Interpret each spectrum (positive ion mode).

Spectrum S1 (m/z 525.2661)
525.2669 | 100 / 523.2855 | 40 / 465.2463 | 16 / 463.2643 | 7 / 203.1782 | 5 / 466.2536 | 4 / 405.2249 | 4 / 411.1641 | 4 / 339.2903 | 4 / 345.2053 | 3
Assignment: No confident match or formula. RT 4.6 min.

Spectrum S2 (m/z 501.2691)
201.1633 | 100 "C15H21+" / 145.1013 | 21 "C11H13+" / 202.1668 | 14 / 117.0694 | 14 "C9H9+" / 131.0848 | 12 "C10H11+" / 159.1170 | 10 "C12H15+" / 119.0845 | 7 "C9H11+" / 95.0841 | 7 "C7H11+" / 91.0540 | 7 "C7H7+" / 121.1012 | 7 "C9H13+"
Assignment: C25H41O10+; most likely C25H40O10 as [M+H]+. No structure assigned. Confidence 0.80. RT 4.4 min.

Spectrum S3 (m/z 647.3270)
227.1792 | 100 "C17H23+" / 287.1998 | 30 "C19H27O2+" / 228.1834 | 20 / 95.0841 | 14 / 171.1152 | 11 "C13H15+" / 129.0692 | 10 "C10H9+" / 157.1011 | 10 "C12H13+" / 145.1000 | 10 "C11H13+" / 119.0851 | 8 "C9H11+" / 133.0998 | 8 "C10H13+"
Assignment: Tentative composition C31H51O14+. Another ion of the same compound would help confirm this. Confidence 0.70. RT 4.6 min.

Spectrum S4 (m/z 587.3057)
227.1792 | 100 "C17H23+" / 287.1988 | 27 "C19H27O2+" / 95.0860 | 23 "C7H11+" / 129.0705 | 16 / 228.1808 | 16 / 105.0687 | 10 "C8H9+" / 117.0692 | 9 "C9H9+" / 133.0973 | 9 / 131.0860 | 9 / 143.0876 | 8
Assignment: Tentative composition C29H47O12+. Confidence 0.59. RT 4.6 min.

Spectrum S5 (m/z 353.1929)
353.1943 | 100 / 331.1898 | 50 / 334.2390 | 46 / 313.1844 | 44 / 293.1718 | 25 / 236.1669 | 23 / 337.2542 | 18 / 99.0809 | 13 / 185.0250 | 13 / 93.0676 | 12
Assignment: Mass differences fit C2H4O2 to 293.1718. RT 4.3 min.

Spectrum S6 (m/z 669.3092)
669.3099 | 100 "C31H50NaO14+ precursor" / 227.1789 | 12 "C17H23+" / 667.3267 | 10 / 609.2845 | 5 "C29H46NaO12+" / 489.2460 | 4 / 429.2224 | 4 "C23H34NaO6+" / 95.0844 | 4 "C7H11+" / 129.0692 | 3 "C10H9+" / 171.1167 | 2 "C13H15+" / 369.2030 | 2 "C21H30NaO4+"
Assignment: Tentative composition C31H50NaO14+. Confidence 0.71. RT 4.6 min.

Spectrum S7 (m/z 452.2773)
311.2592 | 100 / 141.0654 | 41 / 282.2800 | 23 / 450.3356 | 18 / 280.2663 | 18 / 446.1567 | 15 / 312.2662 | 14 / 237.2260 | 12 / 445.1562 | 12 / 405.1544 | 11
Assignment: Tentative composition C21H43NO7P+. RT 4.4 min.

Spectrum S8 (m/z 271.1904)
95.0848 | 100 "C7H11+" / 151.1470 | 69 "C11H19+" / 81.0693 | 35 "C6H9+" / 109.1006 | 32 "C8H13+" / 96.0886 | 6 / 83.0853 | 5 "C6H11+" / 169.1605 | 5 / 211.1711 | 4 / 93.0713 | 3
Assignment: C15H27O4+; most likely C15H26O4 as [M+H]+. No structure assigned. Confidence 0.88. RT 4.4 min.

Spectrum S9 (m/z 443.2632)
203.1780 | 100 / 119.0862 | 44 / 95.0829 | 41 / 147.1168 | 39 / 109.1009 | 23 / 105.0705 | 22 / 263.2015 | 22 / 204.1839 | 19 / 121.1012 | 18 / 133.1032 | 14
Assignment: Ion formula C23H39O8+; adduct and structure open. A better scan would help confirm this. RT 4.6 min.

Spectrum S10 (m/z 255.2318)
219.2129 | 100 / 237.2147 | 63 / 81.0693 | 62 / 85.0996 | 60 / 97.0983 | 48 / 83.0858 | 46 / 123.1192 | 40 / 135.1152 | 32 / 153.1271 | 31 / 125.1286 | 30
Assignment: Ion formula C16H31O2+; adduct and structure open. Much of the strong signal is not assigned to this ion. RT 4.7 min.

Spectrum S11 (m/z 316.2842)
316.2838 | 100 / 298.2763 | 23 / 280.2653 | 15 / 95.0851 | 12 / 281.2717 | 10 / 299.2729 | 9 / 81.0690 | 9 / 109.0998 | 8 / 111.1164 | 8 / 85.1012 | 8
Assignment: Tentative composition C18H38NO3+. RT 4.5 min.

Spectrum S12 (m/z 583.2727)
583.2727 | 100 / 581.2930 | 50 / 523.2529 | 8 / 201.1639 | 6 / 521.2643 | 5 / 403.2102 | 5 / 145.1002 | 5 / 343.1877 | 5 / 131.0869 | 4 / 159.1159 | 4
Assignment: Tentative composition C27H44NaO12+. Another ion of the same compound would help confirm this. RT 4.3 min.

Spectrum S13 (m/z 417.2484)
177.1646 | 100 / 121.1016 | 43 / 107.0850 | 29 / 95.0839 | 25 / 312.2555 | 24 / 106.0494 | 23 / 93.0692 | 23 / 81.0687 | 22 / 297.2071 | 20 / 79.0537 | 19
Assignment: Tentative composition C21H37O8+. Another ion of the same compound would help confirm this. RT 4.5 min.

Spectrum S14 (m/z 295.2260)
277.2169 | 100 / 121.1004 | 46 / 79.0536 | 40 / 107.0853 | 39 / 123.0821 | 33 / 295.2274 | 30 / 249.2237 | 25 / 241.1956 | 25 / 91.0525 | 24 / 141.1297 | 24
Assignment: Tentative composition C18H31O3+. Much of the strong signal is not assigned to this ion. RT 4.2 min.

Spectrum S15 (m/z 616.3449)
532.3003 | 100 "C26H47NO8P+" / 313.2743 | 79 "C22H35N+•" / 188.0907 | 71 "C8H14NO4+" / 616.3457 | 41 "C27H55NO12P+ precursor" / 580.3182 | 32 / 122.0562 | 30 / 598.3302 | 23 "C27H53NO11P+" / 152.0719 | 21 / 613.3184 | 19 / 206.1040 | 15
Assignment: C27H55NO12P+; most likely C27H54NO12P as [M+H]+. No structure assigned. Likely class: Glycerophospholipids. Confidence 0.81. RT 4.6 min.
Chance of each structure for C27H54NO12P [M+H]+: 0.17 CCCCCCCCCCCCCCCC(=O)OCC(O)COP(=O)(O)OCCNCC1(O)OCC(O)C(O)C1O | 0.12 CCCCCCCCCCCCCCCC(=O)OC(CO)COP(=O)(O)OCCNCC1(O)OCC(O)C(O)C1O | 0.71 other

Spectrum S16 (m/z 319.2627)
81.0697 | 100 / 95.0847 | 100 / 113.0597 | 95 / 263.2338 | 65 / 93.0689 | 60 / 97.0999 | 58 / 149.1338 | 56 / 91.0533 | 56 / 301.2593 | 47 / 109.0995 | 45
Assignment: Ion formula C21H35O2+; adduct and structure open. RT 4.3 min.

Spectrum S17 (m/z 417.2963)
177.1633 | 100 "C13H21+" / 121.1006 | 42 "C9H13+" / 135.1194 | 30 / 81.0691 | 27 "C6H9+" / 312.2534 | 26 / 93.0705 | 24 / 107.0835 | 24 / 145.0595 | 23 "C5H9N2O3+" / 95.0843 | 22 "C7H11+" / 399.2920 | 20
Assignment: C21H41N2O6+; most likely C21H40N2O6 as [M+H]+. No structure assigned. A better scan would help confirm this. Confidence 0.75. RT 4.6 min.
Chance of each structure for C21H40N2O6 [M+H]+: 0.11 CCCCCCCCCCCCCC(O)CC(=O)NCC(=O)NC(CO)C(=O)O (in silico) | 0.04 CC(C)CCCCCCCCCCC(O)CC(=O)NCC(=O)NC(CO)C(=O)O (in silico) | 0.85 other

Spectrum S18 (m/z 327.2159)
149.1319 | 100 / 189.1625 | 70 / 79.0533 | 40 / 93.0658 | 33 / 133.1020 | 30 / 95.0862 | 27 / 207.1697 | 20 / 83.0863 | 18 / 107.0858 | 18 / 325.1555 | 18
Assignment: Tentative composition C18H31O5+. RT 4.2 min.

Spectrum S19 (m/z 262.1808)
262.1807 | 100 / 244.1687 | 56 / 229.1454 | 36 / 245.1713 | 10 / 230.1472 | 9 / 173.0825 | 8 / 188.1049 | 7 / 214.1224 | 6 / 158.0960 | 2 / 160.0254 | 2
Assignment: Mass differences fit H2O to 244.1687. Formula candidates: C16H24NO2+ 0.92. Top candidate: [M+H]+ of C16H23NO2. If C16H24NO2+: fragments: 244.1687 C16H22NO+, 214.1224 C14H16NO+. RT 4.4 min.

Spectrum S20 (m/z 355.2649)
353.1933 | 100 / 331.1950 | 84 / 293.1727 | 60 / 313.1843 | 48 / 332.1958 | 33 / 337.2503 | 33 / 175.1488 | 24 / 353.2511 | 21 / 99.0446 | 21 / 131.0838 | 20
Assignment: Unassigned. RT 4.3 min.

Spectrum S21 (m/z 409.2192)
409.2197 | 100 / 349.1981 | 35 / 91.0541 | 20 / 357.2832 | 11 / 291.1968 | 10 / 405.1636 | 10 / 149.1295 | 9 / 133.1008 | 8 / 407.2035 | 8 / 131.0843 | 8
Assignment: Tentative composition C20H34NaO7+. RT 4.2 min.

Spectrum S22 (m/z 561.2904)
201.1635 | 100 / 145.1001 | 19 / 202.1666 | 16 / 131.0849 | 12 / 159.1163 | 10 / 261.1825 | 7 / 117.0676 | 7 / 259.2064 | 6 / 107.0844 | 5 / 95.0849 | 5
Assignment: Fragments with one fitting formula: 159.1163 C12H15+, 145.1001 C11H13+, 131.0849 C10H11+, 107.0844 C8H11+. RT 4.4 min.

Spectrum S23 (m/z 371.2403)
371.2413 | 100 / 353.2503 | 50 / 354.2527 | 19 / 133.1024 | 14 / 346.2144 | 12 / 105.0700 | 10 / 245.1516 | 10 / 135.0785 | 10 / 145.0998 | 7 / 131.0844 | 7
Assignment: Fragments with one fitting formula: 131.0844 C10H11+, 105.0700 C8H9+. RT 4.5 min.

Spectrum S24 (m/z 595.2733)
595.2716 | 100 "C28H44NaO12+ precursor" / 355.1878 | 8 "C20H28NaO4+" / 415.2116 | 7 / 89.0589 | 6 "C4H9O2+" / 535.2497 | 5 "C26H40NaO10+" / 475.2325 | 5 / 87.0422 | 5 / 273.1828 | 5 "C18H25O2+" / 265.2507 | 4 "C18H33O+" / 177.1112 | 4 "C8H17O4+"
Assignment: Tentative composition C28H44NaO12+. A better scan would help confirm this. Confidence 0.76. RT 4.3 min.

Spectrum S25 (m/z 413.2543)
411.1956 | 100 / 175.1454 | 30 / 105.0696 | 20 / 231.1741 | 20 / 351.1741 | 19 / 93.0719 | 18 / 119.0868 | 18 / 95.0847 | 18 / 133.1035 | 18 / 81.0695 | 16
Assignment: Tentative composition C22H37O7+. A better scan would help confirm this. Much of the strong signal is not assigned to this ion. RT 4.2 min.

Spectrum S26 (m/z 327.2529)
81.0688 | 100 "C6H9+" / 95.0849 | 60 "C7H11+" / 79.0528 | 44 / 93.0694 | 44 "C7H9+" / 135.1163 | 43 "C10H15+" / 109.1008 | 43 "C8H13+" / 121.0990 | 28 / 91.0531 | 24 "C7H7+" / 149.1324 | 23 "C11H17+" / 107.0830 | 21
Assignment: C19H35O4+; most likely C19H34O4 as [M+H]+. No structure assigned. Likely class: Fatty Acyls. Confidence 0.79. RT 4.7 min.
Chance of each structure for C19H34O4 [M+H]+: 0.30 Avocadyne Acetate, C#CCCCCCCCCCCCC(O)CC(O)COC(C)=O | 0.05 1,2-dihydroxyheptadec-16-yn-4-yl acetate, C#CCCCCCCCCCCCC(CC(O)CO)OC(C)=O | 0.65 other

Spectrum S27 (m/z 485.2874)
313.2732 | 100 "C19H37O3+" / 419.1774 | 13 / 314.2787 | 13 / 155.0102 | 12 "C3H8O5P+" / 98.9839 | 9 "H4O4P+" / 247.0569 | 6 "C6H16O8P+" / 85.1017 | 5 "C6H13+" / 401.1636 | 5 / 295.0168 | 5 / 277.0028 | 5
Assignment: Probably LPG 16:0, C22H45O9P, as [M+H]+. Confidence 0.88. RT 4.7 min.

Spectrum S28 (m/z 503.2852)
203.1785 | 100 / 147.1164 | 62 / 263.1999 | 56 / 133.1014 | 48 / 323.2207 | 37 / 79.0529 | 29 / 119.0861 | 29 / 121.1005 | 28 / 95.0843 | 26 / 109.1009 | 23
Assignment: Mass differences fit C6H12O6 to 323.2207. Fragments with one fitting formula: 147.1164 C11H15+, 121.1005 C9H13+, 109.1009 C8H13+. RT 4.7 min.

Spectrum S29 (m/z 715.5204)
117.0908 | 100 "C6H13O2+" / 175.1328 | 52 "C9H19O3+" / 233.1737 | 24 "C12H25O4+" / 291.2168 | 13 / 89.0573 | 9 / 713.3320 | 8 / 133.0844 | 8 "C6H13O3+" / 357.2054 | 7 "C22H29O4+" / 118.0944 | 7 / 135.1017 | 6 "C6H15O3+"
Assignment: Tentatively PPG (12), CC(O)COC(C)COC(C)COC(C)COC(C)COC(C)COC(C)COC(C)COC(C)COC(C)COC(C)COC(C)CO (C36H74O13, [M+H]+). Likely class: Organooxygen compounds. Confidence 0.54. RT 4.4 min.
Chance of each structure for C36H74O13 [M+H]+: 0.54 PPG (12), CC(O)COC(C)COC(C)COC(C)COC(C)COC(C)COC(C)COC(C)COC(C)COC(C)COC(C)COC(C)CO | 0.46 other

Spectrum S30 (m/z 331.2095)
95.0845 | 100 "C7H11+" / 151.1465 | 57 "C11H19+" / 81.0691 | 43 "C6H9+" / 109.1009 | 30 "C8H13+" / 271.1909 | 16 / 152.1541 | 15 / 91.0566 | 13 / 135.1178 | 12 / 191.1779 | 12 "C14H23+" / 149.1298 | 11
Assignment: Tentative composition C17H31O6+. Confidence 0.68. RT 4.4 min.

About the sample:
Species: Homo sapiens
MS platform: maXis
Material: feces (swab extract)
Extract: 90% ethanol
Project: AMG 500 09202016
Tags: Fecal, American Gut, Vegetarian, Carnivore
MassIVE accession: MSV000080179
